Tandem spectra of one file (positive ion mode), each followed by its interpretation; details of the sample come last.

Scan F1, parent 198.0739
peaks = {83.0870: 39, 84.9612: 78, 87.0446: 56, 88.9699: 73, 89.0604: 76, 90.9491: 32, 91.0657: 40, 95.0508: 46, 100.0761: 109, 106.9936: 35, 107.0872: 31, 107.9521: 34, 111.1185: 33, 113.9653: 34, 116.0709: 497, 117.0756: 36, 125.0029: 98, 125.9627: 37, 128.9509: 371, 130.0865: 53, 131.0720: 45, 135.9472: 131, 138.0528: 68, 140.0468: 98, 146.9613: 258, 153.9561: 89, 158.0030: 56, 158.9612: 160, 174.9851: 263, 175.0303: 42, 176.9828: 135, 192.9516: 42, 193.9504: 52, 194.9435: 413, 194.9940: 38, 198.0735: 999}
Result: Mass differences fit C2H4O2 to 138.0528. Low-mass fragments fit 130.0865 C6H12NO2+, 116.0709 C5H10NO2+, 100.0761 C5H10NO+, 89.0604 C4H9O2+, 87.0446 C4H7O2+. Possible markers: 89.0604 (polyethylene glycol unit). No confident formula. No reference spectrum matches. It comes off at 0.5 min.

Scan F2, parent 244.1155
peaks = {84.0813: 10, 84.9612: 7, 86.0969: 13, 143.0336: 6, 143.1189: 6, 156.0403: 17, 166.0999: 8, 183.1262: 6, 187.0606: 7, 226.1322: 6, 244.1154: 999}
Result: Best ion formula, uncertain: C9H19NNaO5+. Another ion of the same compound would help confirm this. It comes off at 0.5 min.
Peaks:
84.0813: C5H10N+
86.0969: C5H12N+
143.0336: C6H7O4+
244.1154: C9H19NNaO5+ precursor

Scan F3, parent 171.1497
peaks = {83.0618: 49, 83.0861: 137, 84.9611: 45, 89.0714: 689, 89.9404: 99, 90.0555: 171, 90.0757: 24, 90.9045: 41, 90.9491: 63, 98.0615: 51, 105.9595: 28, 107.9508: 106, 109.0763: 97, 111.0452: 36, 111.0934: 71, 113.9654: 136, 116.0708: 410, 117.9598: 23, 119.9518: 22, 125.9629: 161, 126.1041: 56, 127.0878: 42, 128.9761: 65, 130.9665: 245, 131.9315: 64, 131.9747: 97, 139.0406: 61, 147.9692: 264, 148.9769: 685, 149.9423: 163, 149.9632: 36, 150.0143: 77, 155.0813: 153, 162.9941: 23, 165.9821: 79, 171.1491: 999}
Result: Best ion formula, uncertain: C9H19N2O+. This scan alone may not settle the call. Much of the strong signal is not assigned to this ion. It comes off at 0.1 min.

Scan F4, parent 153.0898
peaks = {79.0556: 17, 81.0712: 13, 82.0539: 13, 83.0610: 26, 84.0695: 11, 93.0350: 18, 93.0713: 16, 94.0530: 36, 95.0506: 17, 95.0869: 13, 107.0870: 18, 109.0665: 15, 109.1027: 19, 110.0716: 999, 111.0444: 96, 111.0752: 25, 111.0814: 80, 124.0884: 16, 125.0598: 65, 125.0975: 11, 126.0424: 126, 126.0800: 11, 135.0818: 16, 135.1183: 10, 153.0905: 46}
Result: Likely formula C9H12O2 ([M+H]+, ion C9H13O2+). It comes off at 0.3 min.

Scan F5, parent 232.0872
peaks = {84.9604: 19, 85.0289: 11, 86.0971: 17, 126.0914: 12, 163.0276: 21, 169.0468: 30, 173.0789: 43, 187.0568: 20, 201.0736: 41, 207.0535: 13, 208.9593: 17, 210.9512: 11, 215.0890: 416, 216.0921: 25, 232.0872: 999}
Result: Ion formula C8H16NaO6+; adduct and structure open. The selected precursor is its M+1 isotope peak. It comes off at 0.5 min.

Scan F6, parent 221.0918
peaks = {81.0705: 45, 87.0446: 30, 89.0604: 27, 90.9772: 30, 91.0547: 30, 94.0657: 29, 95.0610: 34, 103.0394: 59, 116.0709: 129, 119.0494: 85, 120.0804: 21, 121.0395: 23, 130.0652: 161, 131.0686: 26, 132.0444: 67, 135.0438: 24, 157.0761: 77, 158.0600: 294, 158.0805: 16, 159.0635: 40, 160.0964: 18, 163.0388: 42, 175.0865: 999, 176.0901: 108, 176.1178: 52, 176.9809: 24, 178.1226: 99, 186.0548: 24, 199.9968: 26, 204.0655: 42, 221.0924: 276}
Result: Tentatively Oxindolylalanine, NC(CC1C(=O)Nc2ccccc21)C(=O)O (C11H12N2O3, [M+H]+). It comes off at 0.6 min.
Structure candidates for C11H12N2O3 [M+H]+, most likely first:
Oxindolylalanine, NC(CC1C(=O)Nc2ccccc21)C(=O)O (0.60)
O=C(O)C1CC2c3ccccc3NOC2N1 (0.04)
2-(3-amino-2-oxo-3,4-dihydro-1H-quinolin-4-yl)acetic acid, NC1C(=O)Nc2ccccc2C1CC(=O)O (0.04)
O=C(O)C1CC2(O)c3ccccc3NC2N1 (0.03)
other (0.29)
Peaks:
81.0705: C6H9+
103.0394: C4H7O3+
116.0709: C5H10NO2+
119.0494: C8H7O+
130.0652: C9H8N+
132.0444: C8H6NO+
157.0761: C10H9N2+
158.0600: C10H8NO+
163.0388: C9H7O3+
175.0865: C10H11N2O+
204.0655: C11H10NO3+
221.0924: C11H13N2O3+ precursor

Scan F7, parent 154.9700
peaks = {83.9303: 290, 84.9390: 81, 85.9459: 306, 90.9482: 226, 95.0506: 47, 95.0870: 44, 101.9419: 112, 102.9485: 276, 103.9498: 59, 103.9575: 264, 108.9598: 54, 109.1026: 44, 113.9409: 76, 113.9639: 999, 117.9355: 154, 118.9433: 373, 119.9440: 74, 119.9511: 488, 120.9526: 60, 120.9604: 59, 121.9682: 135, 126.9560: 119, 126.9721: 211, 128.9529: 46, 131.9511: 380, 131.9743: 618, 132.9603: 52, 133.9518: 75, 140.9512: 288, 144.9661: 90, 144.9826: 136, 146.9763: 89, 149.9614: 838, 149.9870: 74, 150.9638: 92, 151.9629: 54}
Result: Likely inorganic or metal-containing ion. It comes off at 0.1 min.

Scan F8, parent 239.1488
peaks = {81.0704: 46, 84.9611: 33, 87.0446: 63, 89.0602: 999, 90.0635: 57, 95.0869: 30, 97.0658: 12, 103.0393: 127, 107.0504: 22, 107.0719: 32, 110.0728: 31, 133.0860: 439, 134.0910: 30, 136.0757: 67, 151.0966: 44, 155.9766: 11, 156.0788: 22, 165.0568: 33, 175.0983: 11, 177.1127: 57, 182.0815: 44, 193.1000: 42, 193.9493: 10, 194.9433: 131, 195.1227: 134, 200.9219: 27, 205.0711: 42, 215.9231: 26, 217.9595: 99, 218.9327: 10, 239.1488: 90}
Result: [M+H]+ of C10H22O6, probably pentaethylene glycol, OCCOCCOCCOCCOCCO. Class: Organooxygen compounds. It comes off at 0.5 min.
Structure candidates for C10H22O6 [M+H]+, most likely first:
pentaethylene glycol, OCCOCCOCCOCCOCCO (0.85)
other (0.15)
Peaks:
81.0704: C6H9+
87.0446: C4H7O2+
89.0602: C4H9O2+
103.0393: C4H7O3+
151.0966: C6H15O4+
195.1227: C8H19O5+
239.1488: C10H23O6+ precursor

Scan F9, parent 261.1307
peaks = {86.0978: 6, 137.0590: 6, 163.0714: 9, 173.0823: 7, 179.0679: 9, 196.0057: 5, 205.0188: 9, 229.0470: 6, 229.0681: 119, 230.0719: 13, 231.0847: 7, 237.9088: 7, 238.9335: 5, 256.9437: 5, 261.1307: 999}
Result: Ion formula C10H22NaO6+; adduct and structure open. Another ion of the same compound would help confirm this. It comes off at 0.5 min.

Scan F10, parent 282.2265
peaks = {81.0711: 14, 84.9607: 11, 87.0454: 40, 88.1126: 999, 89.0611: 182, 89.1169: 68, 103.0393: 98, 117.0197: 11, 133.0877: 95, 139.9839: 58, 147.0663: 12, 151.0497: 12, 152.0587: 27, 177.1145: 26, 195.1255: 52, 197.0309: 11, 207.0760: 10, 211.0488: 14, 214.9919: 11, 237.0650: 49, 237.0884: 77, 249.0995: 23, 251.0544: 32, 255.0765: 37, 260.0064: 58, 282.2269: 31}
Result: Low-mass fragments fit 88.1126 C5H14N+. No confident formula. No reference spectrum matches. It comes off at 0.5 min.

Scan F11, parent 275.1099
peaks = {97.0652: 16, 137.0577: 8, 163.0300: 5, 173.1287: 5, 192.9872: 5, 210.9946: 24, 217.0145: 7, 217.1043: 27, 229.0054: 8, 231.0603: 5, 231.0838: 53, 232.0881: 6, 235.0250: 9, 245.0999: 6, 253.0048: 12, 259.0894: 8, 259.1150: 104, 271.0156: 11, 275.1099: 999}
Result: Best ion formula, uncertain: C10H20NaO7+. This scan alone may not settle the call. It comes off at 0.5 min.

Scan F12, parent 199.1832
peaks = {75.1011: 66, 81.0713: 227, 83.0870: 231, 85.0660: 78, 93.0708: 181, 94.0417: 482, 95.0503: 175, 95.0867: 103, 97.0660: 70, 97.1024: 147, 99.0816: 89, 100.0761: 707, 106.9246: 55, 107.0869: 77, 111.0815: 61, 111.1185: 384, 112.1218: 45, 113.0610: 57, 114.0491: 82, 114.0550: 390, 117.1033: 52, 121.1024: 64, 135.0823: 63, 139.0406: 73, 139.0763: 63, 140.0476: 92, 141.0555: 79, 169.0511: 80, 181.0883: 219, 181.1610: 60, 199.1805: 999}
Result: Low-mass fragments fit 111.0815 C7H11O+. No confident formula. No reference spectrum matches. It comes off at 0.2 min.

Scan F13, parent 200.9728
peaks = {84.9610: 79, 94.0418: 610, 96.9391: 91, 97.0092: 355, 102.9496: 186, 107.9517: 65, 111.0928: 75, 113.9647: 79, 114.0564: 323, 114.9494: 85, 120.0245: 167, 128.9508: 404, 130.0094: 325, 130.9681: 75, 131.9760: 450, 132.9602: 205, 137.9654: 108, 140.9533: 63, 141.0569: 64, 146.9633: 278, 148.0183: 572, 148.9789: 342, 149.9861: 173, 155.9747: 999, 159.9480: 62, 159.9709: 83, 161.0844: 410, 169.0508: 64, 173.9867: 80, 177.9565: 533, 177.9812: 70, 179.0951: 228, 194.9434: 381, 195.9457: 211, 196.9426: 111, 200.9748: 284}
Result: Likely inorganic or metal-containing ion. It comes off at 0.1 min.

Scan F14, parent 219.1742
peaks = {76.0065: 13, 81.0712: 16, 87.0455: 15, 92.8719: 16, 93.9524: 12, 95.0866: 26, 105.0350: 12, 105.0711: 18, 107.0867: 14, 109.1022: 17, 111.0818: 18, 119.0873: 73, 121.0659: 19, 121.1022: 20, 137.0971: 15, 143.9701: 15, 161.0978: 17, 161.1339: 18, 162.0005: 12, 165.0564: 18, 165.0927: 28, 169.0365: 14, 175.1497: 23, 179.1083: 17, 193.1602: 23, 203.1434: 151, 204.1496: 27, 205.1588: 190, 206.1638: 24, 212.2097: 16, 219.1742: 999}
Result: Best ion formula, uncertain: C15H23O+. It comes off at 0.4 min.
Structure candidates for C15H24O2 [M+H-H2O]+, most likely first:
3,5-Di-tert-butyl-4-hydroxybenzyl alcohol, CC(C)(C)c1cc(CO)cc(C(C)(C)C)c1O (0.49)
2,6-di-tert-butyl-4-methoxyphenol, COc1cc(C(C)(C)C)c(O)c(C(C)(C)C)c1 (0.07)
2,5-Di-tert-butyl-4-methoxyphenol, COc1cc(C(C)(C)C)c(O)cc1C(C)(C)C (0.03)
other (0.41)
Peaks:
95.0866: C7H11+
105.0711: C8H9+
107.0867: C8H11+
109.1022: C8H13+
121.0659: C8H9O+
121.1022: C9H13+
137.0971: C9H13O+
203.1434: C14H19O+
205.1588: C14H21O+
219.1742: C15H23O+ precursor

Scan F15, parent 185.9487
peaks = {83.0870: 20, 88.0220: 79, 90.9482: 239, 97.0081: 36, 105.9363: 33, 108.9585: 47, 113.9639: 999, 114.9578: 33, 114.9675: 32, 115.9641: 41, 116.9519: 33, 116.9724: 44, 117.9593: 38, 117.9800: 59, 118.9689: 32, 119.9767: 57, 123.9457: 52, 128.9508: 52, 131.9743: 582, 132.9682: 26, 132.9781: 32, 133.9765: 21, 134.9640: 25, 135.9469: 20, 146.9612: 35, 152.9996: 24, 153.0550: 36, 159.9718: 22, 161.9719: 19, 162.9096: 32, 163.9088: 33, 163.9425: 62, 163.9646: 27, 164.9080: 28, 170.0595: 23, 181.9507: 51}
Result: Likely inorganic or metal-containing ion. It comes off at 0.1 min.

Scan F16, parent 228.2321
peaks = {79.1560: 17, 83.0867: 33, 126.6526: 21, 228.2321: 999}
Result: Ion formula C14H30NO+; adduct and structure open. This scan alone may not settle the call. It comes off at 0.4 min.

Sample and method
Organism: Homo sapiens
MS platform: Q Exactive
Preparation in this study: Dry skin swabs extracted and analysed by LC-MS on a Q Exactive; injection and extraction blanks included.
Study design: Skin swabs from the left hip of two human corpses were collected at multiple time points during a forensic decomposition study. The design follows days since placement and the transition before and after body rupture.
Material: skin swab, left hip (dry swab)
Clinical group: pre rupture
Time: 4 days since placement
Study: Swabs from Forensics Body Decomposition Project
Tags: Corpse, Swab, Decomposition
